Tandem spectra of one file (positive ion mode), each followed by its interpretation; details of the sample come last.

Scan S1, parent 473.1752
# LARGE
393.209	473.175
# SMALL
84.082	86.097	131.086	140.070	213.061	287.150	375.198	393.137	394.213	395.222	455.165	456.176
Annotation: Ion C16H35NaO12P+, likely [M+Na]+ of C16H35O12P; structure open. Class: Organic phosphoric acids and derivatives. (p = 0.83). RT = 1.7 min.
Chance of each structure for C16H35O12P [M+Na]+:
O=P(O)(O)OCCOCCOCCOCCOCCOCCOCCOCCO (in silico) (0.19)
other (0.81)
Fragment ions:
131.086: C10H11+
375.198: C16H32NaO8+ (H3PO4 lost)
393.209: C16H34NaO9+ (HPO3 lost)
455.165: C16H33NaO11P+ (H2O lost)
473.175: C16H35NaO12P+ precursor

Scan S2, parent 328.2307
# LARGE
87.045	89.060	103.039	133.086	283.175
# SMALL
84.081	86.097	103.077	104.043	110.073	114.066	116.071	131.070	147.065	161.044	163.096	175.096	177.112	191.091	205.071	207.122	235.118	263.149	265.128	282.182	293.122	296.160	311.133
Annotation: Ion C14H34NO7+, likely [M+NH4]+ of C14H30O7; structure open. Class: Organooxygen compounds. (p = 0.75). RT = 1.5 min.
Chance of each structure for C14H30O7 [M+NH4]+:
CCOCCOCCOCCOCCOCCOCCO (0.30)
2-[2-[2-[2-(2,2-diethoxyethoxy)ethoxy]ethoxy]ethoxy]ethanol, CCOC(COCCOCCOCCOCCO)OCC (0.03)
other (0.67)
Fragment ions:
87.045: C4H7O2+
89.060: C4H9O2+
103.039: C4H7O3+
131.070: C6H11O3+
147.065: C6H11O4+
161.044: C6H9O5+
163.096: C7H15O4+
175.096: C8H15O4+
177.112: C8H17O4+
283.175: C12H27O7+ (C2H7N lost)

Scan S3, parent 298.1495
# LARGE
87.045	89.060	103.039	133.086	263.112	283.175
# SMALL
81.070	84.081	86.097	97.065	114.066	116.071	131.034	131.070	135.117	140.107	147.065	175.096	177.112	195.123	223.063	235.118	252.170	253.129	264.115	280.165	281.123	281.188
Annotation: Neutral losses: H2O + NH3 to 263.112, CH3NO to 253.129. Tentative formulas, best first: C11H24NO8+ 0.84. If C11H24NO8+: assigned ions: 281.123 C11H21O8+, 263.112 C11H19O7+, 253.129 C10H21O7+, 235.118 C10H19O6+, 195.123 C8H19O5+, 177.112 C8H17O4+, 175.096 C8H15O4+, 147.065 C6H11O4+, 135.117 C10H15+, 131.070 C6H11O3+, 131.034 C5H7O4+, 103.039 C4H7O3+, 97.065 C6H9O+, 89.060 C4H9O2+, 87.045 C4H7O2+, 81.070 C6H9+. RT = 1.7 min

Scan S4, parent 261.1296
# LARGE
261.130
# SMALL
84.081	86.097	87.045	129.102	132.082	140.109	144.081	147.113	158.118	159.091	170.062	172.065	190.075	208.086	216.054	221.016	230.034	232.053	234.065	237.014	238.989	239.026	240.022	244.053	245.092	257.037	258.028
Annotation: Unassigned. RT = 1.4 min

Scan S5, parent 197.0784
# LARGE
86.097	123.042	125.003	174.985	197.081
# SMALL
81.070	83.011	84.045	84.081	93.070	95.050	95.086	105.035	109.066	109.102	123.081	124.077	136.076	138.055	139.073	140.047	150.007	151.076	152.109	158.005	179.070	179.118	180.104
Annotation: Small ions: 95.086 C7H11+, 81.070 C6H9+. RT = 1.6 min

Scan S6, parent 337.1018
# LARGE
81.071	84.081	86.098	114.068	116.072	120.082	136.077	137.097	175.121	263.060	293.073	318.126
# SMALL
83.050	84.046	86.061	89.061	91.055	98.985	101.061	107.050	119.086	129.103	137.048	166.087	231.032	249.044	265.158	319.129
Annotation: Small ions: 166.087 C9H12NO2+, 137.097 C9H13O+, 136.077 C8H10NO+, 129.103 C6H13N2O+, 119.086 C9H11+, 107.050 C7H7O+, 101.061 C5H9O2+, 89.061 C4H9O2+, 86.061 C4H8NO+, 84.081 C5H10N+, 83.050 C5H7O+, 81.071 C6H9+. Possible markers: 136.077 (tyrosine immonium), 89.061 (polyethylene glycol unit), 84.081 (lysine or pipecolate immonium). RT = 1.5 min

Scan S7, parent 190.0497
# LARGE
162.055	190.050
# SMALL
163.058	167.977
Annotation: [M+H]+ of C10H7NO3, probably Kynurenic acid, O=C(O)c1cc(=O)c2ccccc2[nH]1. Class: Quinolines and derivatives. (p = 0.77). RT = 1.4 min.
Chance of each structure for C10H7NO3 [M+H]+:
Kynurenic acid, O=C(O)c1cc(=O)c2ccccc2[nH]1 (0.77)
other (0.23)
Fragment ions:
162.055: C9H8NO2+ (CO lost)
190.050: C10H8NO3+ precursor

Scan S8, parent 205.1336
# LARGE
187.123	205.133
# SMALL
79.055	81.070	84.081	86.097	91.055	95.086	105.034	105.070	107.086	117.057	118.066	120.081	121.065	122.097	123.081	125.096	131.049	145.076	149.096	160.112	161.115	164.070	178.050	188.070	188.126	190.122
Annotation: Tentative composition C12H17N2O+. A better scan would help confirm this. (p = 0.77). RT = 1.5 min.
Fragment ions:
86.097: C5H12N+
95.086: C7H11+
105.034: C7H5O+
121.065: C8H9O+ (C4H8N2 lost)
123.081: C8H11O+ (C4H6N2 lost)
145.076: C9H9N2+ (C3H8O lost)
160.112: C11H14N+ (CH3NO lost)
187.123: C12H15N2+ (H2O lost)
205.133: C12H17N2O+ precursor

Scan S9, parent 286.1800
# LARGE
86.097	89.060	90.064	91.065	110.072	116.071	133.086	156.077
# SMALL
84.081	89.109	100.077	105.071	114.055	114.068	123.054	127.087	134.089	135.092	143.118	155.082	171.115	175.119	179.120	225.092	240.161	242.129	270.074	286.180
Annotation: Small ions: 116.071 C5H10NO2+, 114.055 C5H8NO2+, 89.060 C4H9O2+, 86.097 C5H12N+, 84.081 C5H10N+. Possible markers: 89.060 (polyethylene glycol unit), 86.097 (leucine or isoleucine immonium), 84.081 (lysine or pipecolate immonium). RT = 1.6 min

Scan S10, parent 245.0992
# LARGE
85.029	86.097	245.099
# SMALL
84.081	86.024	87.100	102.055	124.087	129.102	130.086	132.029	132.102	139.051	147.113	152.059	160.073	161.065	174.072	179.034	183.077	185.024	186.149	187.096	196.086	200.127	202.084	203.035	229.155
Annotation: Unknown. RT = 1.6 min

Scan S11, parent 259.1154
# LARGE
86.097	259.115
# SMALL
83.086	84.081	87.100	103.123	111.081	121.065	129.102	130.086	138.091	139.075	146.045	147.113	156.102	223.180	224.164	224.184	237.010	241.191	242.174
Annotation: Small ions: 86.097 C5H12N+, 84.081 C5H10N+. Possible markers: 86.097 (leucine or isoleucine immonium). RT = 1.6 min

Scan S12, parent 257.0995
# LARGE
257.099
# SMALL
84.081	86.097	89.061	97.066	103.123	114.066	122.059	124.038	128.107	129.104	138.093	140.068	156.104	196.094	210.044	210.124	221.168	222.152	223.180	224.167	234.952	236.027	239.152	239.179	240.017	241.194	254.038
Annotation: Small ions: 103.123 C5H15N2+, 86.097 C5H12N+, 84.081 C5H10N+. Possible markers: 86.097 (leucine or isoleucine immonium). RT = 1.5 min

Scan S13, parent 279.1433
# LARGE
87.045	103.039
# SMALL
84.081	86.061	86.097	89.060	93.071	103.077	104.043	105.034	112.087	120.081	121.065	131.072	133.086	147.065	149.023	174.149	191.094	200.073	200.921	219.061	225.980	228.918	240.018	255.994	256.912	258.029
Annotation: Ion C12H23O7+, likely [M+H]+ of C12H22O7; structure open. (p = 0.79). RT = 1.5 min.
Chance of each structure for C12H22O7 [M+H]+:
1,4,7,10,13,16-hexaoxacyclooctadecan-2-one, O=C1COCCOCCOCCOCCOCCO1 (0.28)
other (0.72)
Fragment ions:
87.045: C4H7O2+
89.060: C4H9O2+
103.039: C4H7O3+
105.034: C7H5O+
121.065: C8H9O+
147.065: C6H11O4+
149.023: C8H5O3+

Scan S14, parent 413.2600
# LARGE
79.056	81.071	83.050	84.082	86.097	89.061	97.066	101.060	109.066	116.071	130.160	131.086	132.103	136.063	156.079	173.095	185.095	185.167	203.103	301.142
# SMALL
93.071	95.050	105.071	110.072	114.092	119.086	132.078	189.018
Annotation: Small ions: 132.103 C6H14NO2+, 131.086 C10H11+, 119.086 C9H11+, 116.071 C5H10NO2+, 114.092 C6H12NO+, 97.066 C6H9O+, 95.050 C6H7O+, 86.097 C5H12N+, 83.050 C5H7O+. Possible markers: 86.097 (leucine or isoleucine immonium). RT = 1.6 min

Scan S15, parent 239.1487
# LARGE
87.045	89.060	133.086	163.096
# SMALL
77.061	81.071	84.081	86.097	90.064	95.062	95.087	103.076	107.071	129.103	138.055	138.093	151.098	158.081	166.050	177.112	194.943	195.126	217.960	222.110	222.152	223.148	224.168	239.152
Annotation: Small ions: 103.076 C5H11O2+, 89.060 C4H9O2+, 86.097 C5H12N+, 84.081 C5H10N+. Possible markers: 89.060 (polyethylene glycol unit). RT = 1.5 min

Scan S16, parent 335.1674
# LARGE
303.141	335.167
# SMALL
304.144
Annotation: Neutral losses: CH4O to 303.141. Tentative formulas, best first: C19H27O3S+ 0.16. RT = 1.7 min

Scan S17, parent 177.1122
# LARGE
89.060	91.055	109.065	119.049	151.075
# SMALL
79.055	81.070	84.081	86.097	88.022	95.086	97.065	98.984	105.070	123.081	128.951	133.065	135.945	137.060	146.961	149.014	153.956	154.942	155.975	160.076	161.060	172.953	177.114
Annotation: Tentative composition C8H17O4+. Some main peaks are unassigned, so the spectrum may be mixed. RT = 1.5 min

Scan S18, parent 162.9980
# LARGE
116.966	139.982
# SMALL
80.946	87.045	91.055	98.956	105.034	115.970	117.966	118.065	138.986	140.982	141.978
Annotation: Likely inorganic or metal-containing ion. (p = 0.80). RT = 1.4 min

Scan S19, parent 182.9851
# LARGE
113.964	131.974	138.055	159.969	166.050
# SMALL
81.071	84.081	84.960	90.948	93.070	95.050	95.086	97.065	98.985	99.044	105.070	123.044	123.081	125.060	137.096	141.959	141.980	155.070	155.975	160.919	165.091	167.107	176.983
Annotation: Reads as iron adduct ion (FeC5H7N2O2+). A better scan would help confirm this. (p = 0.93). RT = 1.5 min

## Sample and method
Organism: Homo sapiens
Acquired on: Q Exactive
Study design: Skin swabs from the left hip of two human corpses were collected at multiple time points during a forensic decomposition study. The design follows days since placement and the transition before and after body rupture.
Preparation in this study: Dry skin swabs extracted and analysed by LC-MS on a Q Exactive; injection and extraction blanks included.
Sample: clinical group: post rupture; time: 12 days since placement; material: skin swab, left hip (dry swab)
Title: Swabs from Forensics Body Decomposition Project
